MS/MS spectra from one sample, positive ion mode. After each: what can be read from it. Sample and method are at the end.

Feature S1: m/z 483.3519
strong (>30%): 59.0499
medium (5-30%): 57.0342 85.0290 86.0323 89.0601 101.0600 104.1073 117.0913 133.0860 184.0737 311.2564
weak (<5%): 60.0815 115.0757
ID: Ion C24H51O9+, likely [M+H]+ of C24H50O9; structure open. Class: Organooxygen compounds. Estimated probability 0.84. Observed at 29.5 min.
Fragment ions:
- m/z 133.0860 C6H13O3+
- m/z 117.0913 C6H13O2+
- m/z 115.0757 C6H11O2+
- m/z 101.0600 C5H9O2+
- m/z 89.0601 C4H9O2+
- m/z 85.0290 C4H5O2+
- m/z 59.0499 C3H7O+
- m/z 57.0342 C3H5O+
Candidates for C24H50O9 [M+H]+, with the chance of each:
- 30% PPG (8), CC(O)COC(C)COC(C)COC(C)COC(C)COC(C)COC(C)COC(C)CO
- 9% CC(O)COC(C)COC(C)COC(C)COCC(C)OCC(C)OCC(C)OCC(C)O
- 61% other

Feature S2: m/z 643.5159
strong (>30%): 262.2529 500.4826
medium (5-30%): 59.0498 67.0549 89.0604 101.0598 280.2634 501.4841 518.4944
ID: Tentatively CCCCCCCCCC=CCCC=CC(O)C(COP(=O)(O)CCN)NC(=O)CCCCCCCCCCCCCCC or a related isomer (C36H71N2O5P, [M+H]+). Class: Sphingolipids. Estimated probability 0.52. Observed at 29.5 min.
Fragment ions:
- m/z 518.4944 C34H64NO2+
- m/z 500.4826 C34H62NO+
- m/z 262.2529 C18H32N+
- m/z 101.0598 C5H9O2+
- m/z 67.0549 C5H7+
- m/z 59.0498 C3H7O+
Candidates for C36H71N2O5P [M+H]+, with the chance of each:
- 37% CCCCCCCCCC=CCCC=CC(O)C(COP(=O)(O)CCN)NC(=O)CCCCCCCCCCCCCCC
- 63% other

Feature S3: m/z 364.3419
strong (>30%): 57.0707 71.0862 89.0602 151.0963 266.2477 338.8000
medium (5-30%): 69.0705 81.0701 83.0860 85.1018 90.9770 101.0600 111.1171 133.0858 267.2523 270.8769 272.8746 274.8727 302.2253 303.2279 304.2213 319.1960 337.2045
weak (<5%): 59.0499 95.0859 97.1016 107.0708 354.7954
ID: Tentatively 2-[2-(2-tetradecoxyethoxy)ethoxy]ethanol, CCCCCCCCCCCCCCOCCOCCOCCO or a related isomer (C20H42O4, [M+NH4]+). Class: Organooxygen compounds. This scan alone may not settle the call. Estimated probability 0.58. Observed at 29.5 min.
Fragment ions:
- m/z 151.0963 C6H15O4+
- m/z 111.1171 C8H15+
- m/z 107.0708 C4H11O3+
- m/z 101.0600 C5H9O2+
- m/z 97.1016 C7H13+
- m/z 95.0859 C7H11+
- m/z 85.1018 C6H13+
- m/z 83.0860 C6H11+
- m/z 81.0701 C6H9+
- m/z 71.0862 C5H11+
- m/z 69.0705 C5H9+
- m/z 59.0499 C3H7O+
- m/z 57.0707 C4H9+
Candidates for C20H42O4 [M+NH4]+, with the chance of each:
- 58% 2-[2-(2-tetradecoxyethoxy)ethoxy]ethanol, CCCCCCCCCCCCCCOCCOCCOCCO
- 42% other

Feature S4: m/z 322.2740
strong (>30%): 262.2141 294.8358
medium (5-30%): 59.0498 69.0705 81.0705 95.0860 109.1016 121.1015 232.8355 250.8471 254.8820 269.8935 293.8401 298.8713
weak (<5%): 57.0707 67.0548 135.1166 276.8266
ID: Ion C20H36NO2+, likely [M+NH4]+ of C20H32O2; structure open. Much of the strong signal is not assigned to this ion. Observed at 29.5 min.

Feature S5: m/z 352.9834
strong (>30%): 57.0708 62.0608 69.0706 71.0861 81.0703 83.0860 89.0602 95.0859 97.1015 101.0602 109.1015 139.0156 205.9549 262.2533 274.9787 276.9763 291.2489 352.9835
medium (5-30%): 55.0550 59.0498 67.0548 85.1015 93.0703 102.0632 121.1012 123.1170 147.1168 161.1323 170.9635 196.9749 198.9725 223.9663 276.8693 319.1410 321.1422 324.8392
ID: Low-mass fragments fit 147.1168 C11H15+, 123.1170 C9H15+, 121.1012 C9H13+, 109.1015 C8H13+, 101.0602 C5H9O2+, 97.1015 C7H13+, 95.0859 C7H11+, 93.0703 C7H9+, 89.0602 C4H9O2+, 85.1015 C6H13+, 83.0860 C6H11+, 81.0703 C6H9+, 71.0861 C5H11+, 69.0706 C5H9+, 67.0548 C5H7+, 59.0498 C3H7O+. Observed at 29.5 min.

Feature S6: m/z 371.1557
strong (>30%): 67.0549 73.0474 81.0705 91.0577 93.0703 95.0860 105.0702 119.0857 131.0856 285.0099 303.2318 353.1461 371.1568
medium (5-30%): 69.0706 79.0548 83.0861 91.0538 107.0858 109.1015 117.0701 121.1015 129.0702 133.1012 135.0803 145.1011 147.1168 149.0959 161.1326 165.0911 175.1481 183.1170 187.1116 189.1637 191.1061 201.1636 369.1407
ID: Formula candidates: C14H27O11+ (score 0.61, explains 70%); C15H23N4O7+ (score 0.34, explains 70%). Top candidate: [M+H]+ of C14H26O11. Assuming C14H27O11+: peaks explained: 353.1461 C14H25O10+, 187.1116 C13H15O+, 165.0911 C10H13O2+, 161.1326 C12H17+, 149.0959 C10H13O+, 147.1168 C11H15+, 145.1011 C11H13+, 135.0803 C9H11O+, 133.1012 C10H13+, 131.0856 C10H11+, 129.0702 C10H9+, 121.1015 C9H13+, 119.0857 C9H11+, 117.0701 C9H9+, 109.1015 C8H13+, 107.0858 C8H11+, 105.0702 C8H9+, 95.0860 C7H11+, 93.0703 C7H9+, 91.0538 C7H7+, 83.0861 C6H11+, 81.0705 C6H9+, 79.0548 C6H7+, 69.0706 C5H9+, 67.0549 C5H7+. Mass differences fit H2O to 353.1461. Observed at 29.5 min.

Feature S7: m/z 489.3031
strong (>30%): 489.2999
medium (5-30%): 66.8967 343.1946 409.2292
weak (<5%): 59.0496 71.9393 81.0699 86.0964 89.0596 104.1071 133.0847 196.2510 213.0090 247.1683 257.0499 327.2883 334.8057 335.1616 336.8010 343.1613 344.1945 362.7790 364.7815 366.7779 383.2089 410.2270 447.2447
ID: Low-mass fragments fit 104.1071 C5H14NO+, 89.0596 C4H9O2+, 86.0964 C5H12N+, 81.0699 C6H9+, 59.0496 C3H7O+. Observed at 29.5 min.

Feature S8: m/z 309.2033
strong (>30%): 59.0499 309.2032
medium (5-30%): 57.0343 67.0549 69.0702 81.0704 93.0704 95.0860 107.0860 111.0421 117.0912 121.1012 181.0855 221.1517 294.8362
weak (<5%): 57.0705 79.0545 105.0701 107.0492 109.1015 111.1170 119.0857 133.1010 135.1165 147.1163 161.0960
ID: Ion C16H30NaO4+, likely [M+Na]+ of C16H30O4; structure open. Estimated probability 0.79. Observed at 29.6 min.
Fragment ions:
- m/z 309.2032 C16H30NaO4+ precursor
- m/z 221.1517 C12H22NaO2+ loss of C4H8O2
- m/z 161.0960 C11H13O+
- m/z 147.1163 C11H15+
- m/z 135.1165 C10H15+
- m/z 133.1010 C10H13+
- m/z 121.1012 C9H13+
- m/z 119.0857 C9H11+
- m/z 117.0912 C6H13O2+
- m/z 111.1170 C8H15+
- m/z 111.0421 C4H8NaO2+
- m/z 109.1015 C8H13+
- m/z 107.0860 C8H11+
- m/z 107.0492 C7H7O+
- m/z 105.0701 C8H9+
- m/z 95.0860 C7H11+
- m/z 93.0704 C7H9+
- m/z 81.0704 C6H9+
- m/z 79.0545 C6H7+
- m/z 69.0702 C5H9+
- m/z 67.0549 C5H7+
- m/z 59.0499 C3H7O+
- m/z 57.0705 C4H9+
- m/z 57.0343 C3H5O+
Candidates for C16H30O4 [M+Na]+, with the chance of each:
- 15% 3-butanoyloxydodecanoic acid, CCCCCCCCCC(CC(=O)O)OC(=O)CCC
- 3% CCCCCCCCCCC(OC(=O)CCC)C(=O)O (in silico)
- 82% other

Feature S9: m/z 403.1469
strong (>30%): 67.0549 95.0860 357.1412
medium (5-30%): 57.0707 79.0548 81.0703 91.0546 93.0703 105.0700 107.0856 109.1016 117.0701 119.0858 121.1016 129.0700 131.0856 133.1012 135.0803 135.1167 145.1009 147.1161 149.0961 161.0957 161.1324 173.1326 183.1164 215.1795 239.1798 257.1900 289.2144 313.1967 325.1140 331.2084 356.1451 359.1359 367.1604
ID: Low-mass fragments fit 173.1326 C13H17+, 149.0961 C10H13O+, 135.1167 C10H15+, 133.1012 C10H13+, 131.0856 C10H11+, 129.0700 C10H9+, 121.1016 C9H13+, 119.0858 C9H11+, 117.0701 C9H9+, 109.1016 C8H13+, 107.0856 C8H11+, 105.0700 C8H9+, 95.0860 C7H11+, 93.0703 C7H9+, 91.0546 C7H7+, 81.0703 C6H9+, 79.0548 C6H7+, 67.0549 C5H7+. Observed at 29.6 min.

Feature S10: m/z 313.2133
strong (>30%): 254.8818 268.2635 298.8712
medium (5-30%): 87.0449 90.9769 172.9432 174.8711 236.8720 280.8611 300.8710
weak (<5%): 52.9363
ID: Ion formula C19H30NaO2+; adduct and structure open. Another ion of the same compound would help confirm this. Much of the strong signal is not assigned to this ion. Observed at 29.6 min.

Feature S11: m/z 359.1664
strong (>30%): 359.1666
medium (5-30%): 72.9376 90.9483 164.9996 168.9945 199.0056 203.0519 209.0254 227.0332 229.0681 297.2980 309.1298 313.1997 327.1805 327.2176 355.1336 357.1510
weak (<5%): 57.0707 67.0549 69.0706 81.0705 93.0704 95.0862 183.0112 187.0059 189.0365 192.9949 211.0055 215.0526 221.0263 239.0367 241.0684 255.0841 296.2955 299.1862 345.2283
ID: Low-mass fragments fit 95.0862 C7H11+, 93.0704 C7H9+, 81.0705 C6H9+, 69.0706 C5H9+, 67.0549 C5H7+. Observed at 29.6 min.

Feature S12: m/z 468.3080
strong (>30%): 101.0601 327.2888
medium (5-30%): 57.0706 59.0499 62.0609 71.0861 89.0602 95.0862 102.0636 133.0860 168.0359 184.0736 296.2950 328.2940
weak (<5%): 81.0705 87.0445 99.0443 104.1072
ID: Ion formula C22H47NO7P+; adduct and structure open. Class: Glycerophospholipids. Estimated probability 0.99. Observed at 29.6 min.
Fragment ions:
- m/z 296.2950 C19H38NO+
- m/z 184.0736 C5H15NO4P+
- m/z 133.0860 C6H13O3+
- m/z 104.1072 C5H14NO+
- m/z 101.0601 C5H9O2+
- m/z 99.0443 C5H7O2+
- m/z 95.0862 C7H11+
- m/z 89.0602 C4H9O2+
- m/z 87.0445 C4H7O2+
- m/z 81.0705 C6H9+
- m/z 71.0861 C5H11+
- m/z 62.0609 C2H8NO+
- m/z 59.0499 C3H7O+
- m/z 57.0706 C4H9+

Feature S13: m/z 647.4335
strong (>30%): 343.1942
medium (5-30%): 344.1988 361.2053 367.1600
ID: No confident match or formula. Observed at 29.6 min.

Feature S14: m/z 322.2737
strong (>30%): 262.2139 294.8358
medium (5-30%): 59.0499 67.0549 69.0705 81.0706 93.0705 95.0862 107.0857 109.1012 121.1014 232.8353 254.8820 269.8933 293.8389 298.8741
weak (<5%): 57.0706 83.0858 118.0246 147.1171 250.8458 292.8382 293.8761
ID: Ion C20H36NO2+, likely [M+NH4]+ of C20H32O2; structure open. Much of the strong signal is not assigned to this ion. Observed at 29.6 min.

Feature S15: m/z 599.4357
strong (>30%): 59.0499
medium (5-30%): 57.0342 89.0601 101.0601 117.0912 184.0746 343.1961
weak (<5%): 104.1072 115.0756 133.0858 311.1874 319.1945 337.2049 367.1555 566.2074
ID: Tentatively CC(O)COC(C)COC(C)COC(C)COC(C)COCC(C)OCC(C)OCC(C)OCC(C)OCC(C)O or a related isomer (C30H62O11, [M+H]+). Class: Organooxygen compounds. Estimated probability 0.52. Observed at 29.6 min.
Fragment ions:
- m/z 133.0858 C6H13O3+
- m/z 117.0912 C6H13O2+
- m/z 115.0756 C6H11O2+
- m/z 101.0601 C5H9O2+
- m/z 89.0601 C4H9O2+
- m/z 59.0499 C3H7O+
- m/z 57.0342 C3H5O+
Candidates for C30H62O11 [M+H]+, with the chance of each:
- 30% PPG (10), CC(O)COC(C)COC(C)COC(C)COC(C)COC(C)COC(C)COC(C)COC(C)COC(C)CO
- 13% CC(O)COC(C)COC(C)COC(C)COC(C)COCC(C)OCC(C)OCC(C)OCC(C)OCC(C)O
- 57% other

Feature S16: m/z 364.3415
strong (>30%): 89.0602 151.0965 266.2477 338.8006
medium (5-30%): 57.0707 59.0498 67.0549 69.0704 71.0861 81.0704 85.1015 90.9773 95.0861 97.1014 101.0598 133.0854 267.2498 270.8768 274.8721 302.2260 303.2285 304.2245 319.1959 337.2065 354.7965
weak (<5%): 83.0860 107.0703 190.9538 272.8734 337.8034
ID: Tentatively 2-[2-(2-tetradecoxyethoxy)ethoxy]ethanol, CCCCCCCCCCCCCCOCCOCCOCCO or a related isomer (C20H42O4, [M+NH4]+). Class: Organooxygen compounds. This scan alone may not settle the call. Estimated probability 0.58. Observed at 29.6 min.
Fragment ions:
- m/z 151.0965 C6H15O4+
- m/z 107.0703 C4H11O3+
- m/z 101.0598 C5H9O2+
- m/z 97.1014 C7H13+
- m/z 95.0861 C7H11+
- m/z 85.1015 C6H13+
- m/z 83.0860 C6H11+
- m/z 81.0704 C6H9+
- m/z 71.0861 C5H11+
- m/z 69.0704 C5H9+
- m/z 67.0549 C5H7+
- m/z 59.0498 C3H7O+
- m/z 57.0707 C4H9+
Candidates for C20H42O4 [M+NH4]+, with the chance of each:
- 58% 2-[2-(2-tetradecoxyethoxy)ethoxy]ethanol, CCCCCCCCCCCCCCOCCOCCOCCO
- 42% other

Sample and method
Species: Vulcanidas insolatus
Mass spectrometer: Q Exactive
Preparation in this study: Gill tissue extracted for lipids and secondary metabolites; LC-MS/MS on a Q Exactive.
Material: gill tissue
Title: Bathymodiolus comp
Tags: metabolomics
MassIVE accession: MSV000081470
